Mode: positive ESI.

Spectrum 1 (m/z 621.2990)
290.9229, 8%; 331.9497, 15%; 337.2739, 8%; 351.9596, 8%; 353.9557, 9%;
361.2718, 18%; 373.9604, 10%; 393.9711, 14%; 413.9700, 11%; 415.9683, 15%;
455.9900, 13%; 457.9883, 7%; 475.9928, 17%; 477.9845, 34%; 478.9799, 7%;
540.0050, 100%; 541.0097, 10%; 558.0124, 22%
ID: Ion formula probably C29H50O12P+. This scan alone may not settle the call. Some main peaks are unassigned, so the spectrum may be mixed. Observed at 370 s.

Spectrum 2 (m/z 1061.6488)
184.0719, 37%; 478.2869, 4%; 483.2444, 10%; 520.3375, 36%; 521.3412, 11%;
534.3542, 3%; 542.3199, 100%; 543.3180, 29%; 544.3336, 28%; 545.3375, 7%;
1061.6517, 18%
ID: Ion formula probably C52H100N2NaO14P2+. This scan alone may not settle the call. Some main peaks are unassigned, so the spectrum may be mixed. Observed at 381 s.

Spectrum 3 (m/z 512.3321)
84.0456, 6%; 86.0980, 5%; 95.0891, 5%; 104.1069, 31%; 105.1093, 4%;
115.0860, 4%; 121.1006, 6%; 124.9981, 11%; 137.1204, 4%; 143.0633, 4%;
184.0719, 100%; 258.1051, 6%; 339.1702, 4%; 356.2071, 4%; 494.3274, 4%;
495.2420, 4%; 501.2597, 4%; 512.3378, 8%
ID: Tentatively the lipid LPC 16:0;O (C24H50NO8P, [M+H]+). Confidence 0.79. Observed at 370 s.
Peak assignments: 84.0456 C4H6NO+; 86.0980 C5H12N+; 104.1069 C5H14NO+; 121.1006 C9H13+; 124.9981 C2H6O4P+; 184.0719 C5H15NO4P+; 494.3274 C24H49NO7P+ (loss of H2O); 512.3378 C24H51NO8P+ precursor

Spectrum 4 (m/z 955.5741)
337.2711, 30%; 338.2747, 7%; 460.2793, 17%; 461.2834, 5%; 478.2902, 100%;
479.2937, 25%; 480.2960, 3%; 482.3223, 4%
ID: Ion formula probably C46H89N2O14P2+. Class: Glycerophospholipids. Confidence 0.82. Observed at 383 s.

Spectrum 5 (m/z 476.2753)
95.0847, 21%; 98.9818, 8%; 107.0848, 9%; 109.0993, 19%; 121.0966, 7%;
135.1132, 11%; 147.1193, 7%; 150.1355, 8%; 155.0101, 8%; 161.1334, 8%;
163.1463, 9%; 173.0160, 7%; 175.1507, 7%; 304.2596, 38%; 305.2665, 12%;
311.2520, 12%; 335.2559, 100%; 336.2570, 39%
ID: Ion formula probably C23H43NO7P+. Class: Glycerophospholipids. Confidence 0.86. Observed at 364 s.
Peak assignments: 95.0847 C7H11+; 107.0848 C8H11+; 109.0993 C8H13+; 155.0101 C3H8O5P+; 161.1334 C12H17+; 163.1463 C12H19+; 305.2665 C17H37O4+; 335.2559 C21H35O3+

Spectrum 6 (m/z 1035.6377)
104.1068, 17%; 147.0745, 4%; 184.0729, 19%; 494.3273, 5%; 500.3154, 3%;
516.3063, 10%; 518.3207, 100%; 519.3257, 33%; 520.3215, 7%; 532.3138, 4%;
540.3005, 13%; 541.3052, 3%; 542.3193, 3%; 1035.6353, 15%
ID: Ion formula probably C52H97N2O14P2+. Class: Glycerophospholipids. Confidence 0.76. Observed at 369 s.
Peak assignments: 104.1068 C5H14NO+; 147.0745 C5H11N2O3+; 184.0729 C5H15NO4P+; 1035.6353 C52H97N2O14P2+ precursor

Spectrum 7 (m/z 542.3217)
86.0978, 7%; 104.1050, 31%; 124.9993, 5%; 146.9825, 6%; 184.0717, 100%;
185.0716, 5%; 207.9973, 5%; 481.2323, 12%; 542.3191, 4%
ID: Likely the lipid LPC 20:5 (C28H48NO7P, [M+H]+). Confidence 0.81. Observed at 371 s.
Peak assignments: 86.0978 C5H12N+; 104.1050 C5H14NO+; 124.9993 C2H6O4P+; 146.9825 C4H4O4P+; 184.0717 C5H15NO4P+; 542.3191 C28H49NO7P+ precursor

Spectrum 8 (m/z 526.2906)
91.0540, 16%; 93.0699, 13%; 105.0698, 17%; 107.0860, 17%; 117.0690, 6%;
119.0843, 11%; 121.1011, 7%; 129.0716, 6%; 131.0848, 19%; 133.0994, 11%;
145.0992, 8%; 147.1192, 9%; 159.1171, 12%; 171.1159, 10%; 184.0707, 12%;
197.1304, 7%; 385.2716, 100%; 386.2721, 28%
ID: Ion formula C27H45NO7P+; adduct and structure open. Class: Glycerophospholipids. Confidence 1.00. Observed at 380 s.
Peak assignments: 91.0540 C7H7+; 93.0699 C7H9+; 105.0698 C8H9+; 107.0860 C8H11+; 117.0690 C9H9+; 119.0843 C9H11+; 121.1011 C9H13+; 129.0716 C10H9+; 131.0848 C10H11+; 133.0994 C10H13+; 145.0992 C11H13+; 159.1171 C12H15+; 171.1159 C13H15+

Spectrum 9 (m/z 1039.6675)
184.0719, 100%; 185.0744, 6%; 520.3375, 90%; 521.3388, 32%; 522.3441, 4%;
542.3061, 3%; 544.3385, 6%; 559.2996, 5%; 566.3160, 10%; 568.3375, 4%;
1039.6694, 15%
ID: Ion formula probably C52H101N2O14P2+. Some main peaks are unassigned, so the spectrum may be mixed. Observed at 383 s.

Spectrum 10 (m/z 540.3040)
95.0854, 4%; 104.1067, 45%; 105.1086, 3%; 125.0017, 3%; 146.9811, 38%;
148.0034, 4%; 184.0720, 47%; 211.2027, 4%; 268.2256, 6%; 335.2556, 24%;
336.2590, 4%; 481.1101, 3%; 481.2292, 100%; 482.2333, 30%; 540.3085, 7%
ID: Likely the lipid LPC 18:3 (C26H48NO7P, [M+Na]+). Confidence 0.88. Observed at 368 s.
Peak assignments: 104.1067 C5H14NO+; 146.9811 C2H5NaO4P+; 481.2292 C23H39NaO7P+ (loss of C3H9N); 540.3085 C26H48NNaO7P+ precursor

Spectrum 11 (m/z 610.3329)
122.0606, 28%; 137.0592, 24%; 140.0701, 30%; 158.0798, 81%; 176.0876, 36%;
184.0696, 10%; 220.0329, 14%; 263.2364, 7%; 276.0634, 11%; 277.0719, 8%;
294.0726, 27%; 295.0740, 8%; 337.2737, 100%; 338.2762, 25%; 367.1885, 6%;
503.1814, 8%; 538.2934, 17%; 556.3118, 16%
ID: Ion formula probably C28H53NO11P+. Confidence 0.66. Observed at 379 s.
Peak assignments: 122.0606 C7H8NO+; 137.0592 C8H9O2+; 140.0701 C7H10NO2+; 158.0798 C7H12NO3+; 263.2364 C18H31O+; 277.0719 C14H13O6+; 337.2737 C21H37O3+; 367.1885 C16H32O7P+; 538.2934 C28H45NO7P+ (loss of H8O4)

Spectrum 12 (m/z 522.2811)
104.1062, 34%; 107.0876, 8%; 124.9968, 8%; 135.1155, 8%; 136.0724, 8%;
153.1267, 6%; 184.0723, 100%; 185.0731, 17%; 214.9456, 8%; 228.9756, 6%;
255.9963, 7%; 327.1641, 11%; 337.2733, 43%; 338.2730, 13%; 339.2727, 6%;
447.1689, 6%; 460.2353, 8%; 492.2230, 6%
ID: Tentatively the lipid LPS 18:2 (C24H44NO9P, [M+H]+). This scan alone may not settle the call. Confidence 0.52. Observed at 375 s.
Peak assignments: 104.1062 C5H14NO+; 135.1155 C10H15+; 153.1267 C10H17O+; 184.0723 C5H15NO4P+; 228.9756 C4H6O9P+; 337.2733 C21H37O3+

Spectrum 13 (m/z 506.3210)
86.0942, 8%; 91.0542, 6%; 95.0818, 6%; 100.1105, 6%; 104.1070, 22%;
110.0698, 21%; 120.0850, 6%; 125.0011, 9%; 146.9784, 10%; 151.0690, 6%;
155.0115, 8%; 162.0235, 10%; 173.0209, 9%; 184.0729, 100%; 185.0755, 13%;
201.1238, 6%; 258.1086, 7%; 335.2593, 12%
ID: Likely the lipid PC 17:0 (C25H50NO8P, [M+H-H2O]+). Confidence 0.73. Observed at 372 s.
Peak assignments: 91.0542 C7H7+; 100.1105 C6H14N+; 104.1070 C5H14NO+; 125.0011 C2H6O4P+; 173.0209 C3H10O6P+; 184.0729 C5H15NO4P+; 258.1086 C8H21NO6P+; 335.2593 C21H35O3+

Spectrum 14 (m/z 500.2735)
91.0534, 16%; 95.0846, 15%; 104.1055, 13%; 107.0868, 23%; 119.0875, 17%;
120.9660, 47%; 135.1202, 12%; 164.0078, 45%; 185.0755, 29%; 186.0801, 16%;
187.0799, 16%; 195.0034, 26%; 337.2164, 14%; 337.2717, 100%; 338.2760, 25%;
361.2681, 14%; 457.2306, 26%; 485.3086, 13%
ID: Ion formula probably C23H44NNaO7P+. Class: Glycerophospholipids. Confidence 0.61. Observed at 377 s.
Peak assignments: 104.1055 C5H14NO+; 107.0868 C8H11+; 164.0078 C2H8NNaO4P+; 361.2681 C21H38NaO3+; 457.2306 C21H39NaO7P+ (loss of C2H5N)

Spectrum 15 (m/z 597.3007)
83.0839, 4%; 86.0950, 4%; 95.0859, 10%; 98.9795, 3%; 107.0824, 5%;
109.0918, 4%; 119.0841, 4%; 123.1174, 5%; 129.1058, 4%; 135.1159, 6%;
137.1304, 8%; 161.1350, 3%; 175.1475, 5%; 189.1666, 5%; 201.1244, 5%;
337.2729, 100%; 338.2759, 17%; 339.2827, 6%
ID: Tentatively the lipid LPI 18:2 (C27H49O12P, [M+H]+). Confidence 0.59. Observed at 366 s.
Peak assignments: 95.0859 C7H11+; 119.0841 C9H11+; 123.1174 C9H15+; 135.1159 C10H15+; 137.1304 C10H17+; 175.1475 C13H19+; 337.2729 C21H37O3+

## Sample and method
Organism: Mus musculus
Acquired on: maXis
Method: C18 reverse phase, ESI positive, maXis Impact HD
Treatment: gavage of Tyrosocholic acid
Material: duodenum
Health: healthy
Background: antibiotic treated (ampicillin, vancomycin, neomycin, metronidazole)
Extract: methanol-water (7:3)
Study: Antibiotic Mice All Tissue
Tags: Antibiotics, Bile Acids, Mice tissue
